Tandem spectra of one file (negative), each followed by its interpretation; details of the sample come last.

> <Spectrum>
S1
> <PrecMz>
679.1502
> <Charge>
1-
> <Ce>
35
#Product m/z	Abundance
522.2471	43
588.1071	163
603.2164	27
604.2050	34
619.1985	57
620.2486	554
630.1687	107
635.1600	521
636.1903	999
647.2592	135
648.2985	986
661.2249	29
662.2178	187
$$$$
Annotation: Best ion formula, uncertain: C30H31O18-. A better scan would help confirm this. Much of the strong signal is not assigned to this ion. It comes off at 49.5 min.

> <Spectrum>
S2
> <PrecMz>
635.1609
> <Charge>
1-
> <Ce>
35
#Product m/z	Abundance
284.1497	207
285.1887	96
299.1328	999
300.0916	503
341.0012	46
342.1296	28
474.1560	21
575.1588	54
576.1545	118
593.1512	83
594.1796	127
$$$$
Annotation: Best ion formula, uncertain: C29H31O16-. A better scan would help confirm this. It comes off at 49.5 min.

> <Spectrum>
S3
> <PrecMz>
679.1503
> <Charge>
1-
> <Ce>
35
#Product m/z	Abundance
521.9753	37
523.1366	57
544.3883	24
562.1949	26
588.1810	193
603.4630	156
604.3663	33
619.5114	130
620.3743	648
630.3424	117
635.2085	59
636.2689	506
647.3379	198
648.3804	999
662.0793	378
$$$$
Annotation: Best ion formula, uncertain: C30H31O18-. A better scan would help confirm this. Much of the strong signal is not assigned to this ion. It comes off at 49.5 min.

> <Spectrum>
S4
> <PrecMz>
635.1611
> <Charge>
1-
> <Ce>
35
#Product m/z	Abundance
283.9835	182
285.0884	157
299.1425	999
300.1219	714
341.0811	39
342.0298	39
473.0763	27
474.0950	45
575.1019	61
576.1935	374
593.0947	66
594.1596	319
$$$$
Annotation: Best ion formula, uncertain: C29H31O16-. A better scan would help confirm this. It comes off at 49.5 min.

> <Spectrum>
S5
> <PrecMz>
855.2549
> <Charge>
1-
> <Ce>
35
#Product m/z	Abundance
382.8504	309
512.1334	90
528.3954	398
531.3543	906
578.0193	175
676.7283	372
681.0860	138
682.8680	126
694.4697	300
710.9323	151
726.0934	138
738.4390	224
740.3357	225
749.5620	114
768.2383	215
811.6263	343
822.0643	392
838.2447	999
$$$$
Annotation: Best ion formula, uncertain: C38H47O22-. A better scan would help confirm this. Much of the strong signal is not assigned to this ion. It comes off at 49.5 min.

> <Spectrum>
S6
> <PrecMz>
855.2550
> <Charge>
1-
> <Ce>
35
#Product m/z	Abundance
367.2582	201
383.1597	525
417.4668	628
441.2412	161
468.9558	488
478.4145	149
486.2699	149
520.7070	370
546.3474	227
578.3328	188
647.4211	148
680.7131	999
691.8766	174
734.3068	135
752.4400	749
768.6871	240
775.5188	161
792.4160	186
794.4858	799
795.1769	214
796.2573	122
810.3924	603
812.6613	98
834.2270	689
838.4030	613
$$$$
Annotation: Best ion formula, uncertain: C38H47O22-. A better scan would help confirm this. Much of the strong signal is not assigned to this ion. It comes off at 49.6 min.

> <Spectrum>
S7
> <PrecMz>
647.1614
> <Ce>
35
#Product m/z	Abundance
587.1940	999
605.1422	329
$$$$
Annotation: The ion is C30H31O16-. A better scan would help confirm this. Much of the strong signal is not assigned to this ion. It comes off at 49.7 min.

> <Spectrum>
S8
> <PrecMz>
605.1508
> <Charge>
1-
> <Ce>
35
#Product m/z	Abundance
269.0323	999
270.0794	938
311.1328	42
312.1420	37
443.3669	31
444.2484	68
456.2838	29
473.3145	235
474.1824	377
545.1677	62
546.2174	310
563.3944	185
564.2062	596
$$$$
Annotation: Best ion formula, uncertain: C28H29O15-. A better scan would help confirm this. Much of the strong signal is not assigned to this ion. It comes off at 49.7 min.

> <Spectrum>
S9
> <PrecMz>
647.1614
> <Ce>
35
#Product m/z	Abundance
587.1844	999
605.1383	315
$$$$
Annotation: The ion is C30H31O16-. A better scan would help confirm this. Much of the strong signal is not assigned to this ion. It comes off at 49.7 min.

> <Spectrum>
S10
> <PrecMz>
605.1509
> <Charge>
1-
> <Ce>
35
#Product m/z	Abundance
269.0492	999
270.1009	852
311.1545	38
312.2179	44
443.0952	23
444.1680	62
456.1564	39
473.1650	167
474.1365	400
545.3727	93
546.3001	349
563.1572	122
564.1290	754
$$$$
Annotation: Best ion formula, uncertain: C28H29O15-. A better scan would help confirm this. Much of the strong signal is not assigned to this ion. It comes off at 49.8 min.

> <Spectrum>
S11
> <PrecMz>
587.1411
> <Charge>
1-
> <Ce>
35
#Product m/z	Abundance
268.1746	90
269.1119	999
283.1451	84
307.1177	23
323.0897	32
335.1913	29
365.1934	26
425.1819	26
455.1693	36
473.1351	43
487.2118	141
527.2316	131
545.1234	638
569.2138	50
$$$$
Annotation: Best ion formula, uncertain: C28H27O14-. This ion alone may not settle the call. Much of the strong signal is not assigned to this ion. It comes off at 49.8 min.

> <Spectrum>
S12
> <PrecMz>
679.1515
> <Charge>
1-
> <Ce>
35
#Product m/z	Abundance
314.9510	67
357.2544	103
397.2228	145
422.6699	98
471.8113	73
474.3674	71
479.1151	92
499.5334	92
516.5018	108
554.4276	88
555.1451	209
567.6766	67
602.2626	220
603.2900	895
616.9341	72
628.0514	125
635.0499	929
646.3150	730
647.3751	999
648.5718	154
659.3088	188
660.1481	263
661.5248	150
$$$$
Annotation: Best ion formula, uncertain: C30H31O18-. A better scan would help confirm this. Much of the strong signal is not assigned to this ion. It comes off at 49.9 min.

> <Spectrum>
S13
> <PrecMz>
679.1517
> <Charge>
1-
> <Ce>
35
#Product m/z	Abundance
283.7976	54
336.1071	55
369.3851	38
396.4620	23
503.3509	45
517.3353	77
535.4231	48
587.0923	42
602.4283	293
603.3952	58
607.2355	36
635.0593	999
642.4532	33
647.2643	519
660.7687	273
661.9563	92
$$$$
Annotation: Best ion formula, uncertain: C30H31O18-. A better scan would help confirm this. Much of the strong signal is not assigned to this ion. It comes off at 49.9 min.

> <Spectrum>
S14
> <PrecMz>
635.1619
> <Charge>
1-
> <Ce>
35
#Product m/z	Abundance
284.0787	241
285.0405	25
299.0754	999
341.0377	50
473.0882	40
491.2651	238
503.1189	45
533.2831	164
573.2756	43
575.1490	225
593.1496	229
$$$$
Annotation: Best ion formula, uncertain: C29H31O16-. A better scan would help confirm this. It comes off at 49.9 min.

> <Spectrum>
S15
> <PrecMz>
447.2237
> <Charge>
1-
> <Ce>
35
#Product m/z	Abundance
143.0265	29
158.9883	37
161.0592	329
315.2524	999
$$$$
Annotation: Best ion formula, uncertain: C21H35O10-. This ion alone may not settle the call. It comes off at 50.0 min.

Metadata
Listed for the study as a whole: Petroselinum crispum, blank sample
Acquired on: LTQ-FT (Thermo Fisher Scientific)
Sample: cultivar: Paramount; organism: Petroselinum crispum; treatment: greenhouse grown, 15N labeled; tissue: shoot
Dataset: LC-MS analysis of parsley
